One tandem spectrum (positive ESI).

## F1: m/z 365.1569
[81.0704,6][C6H9+] [95.0496,7][C6H7O+] [97.0653,8][C6H9O+] [99.0446,12][C5H7O2+] [109.0652,9][C7H9O+] [111.0444,7][C6H7O2+] [113.0601,7][C6H9O2+] [123.0806,7] [125.0601,6][C7H9O2+] [249.1111,8][C12H18NaO4+] [267.1238,6][C14H19O5+ (C3H7NaO2 lost)] [305.1376,8][C15H22NaO5+ (C2H4O2 lost)] [347.1858,9] [365.1580,100][C17H26NaO7+ precursor]
Which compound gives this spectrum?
Best ion formula, uncertain: C17H26NaO7+. Estimated probability 0.86. RT 356 s.
Structure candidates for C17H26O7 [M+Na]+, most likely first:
- CCOC(=O)C(C)=CC1(C)OC(C)C(C)(OC(C)=O)C1OC(C)=O (6%)
- CCOC(=O)C=CC1(C)OC2(C)C(C)OC(C)(C1O)C2OC(C)=O (in silico) (5%)
- other (89%)

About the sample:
Study organism: Lingulodinium
MS platform: Q Exactive
Setting: coastal pier, red tide bloom
Material: sea spray aerosol (PPL extracted)
Method: positive mode
Data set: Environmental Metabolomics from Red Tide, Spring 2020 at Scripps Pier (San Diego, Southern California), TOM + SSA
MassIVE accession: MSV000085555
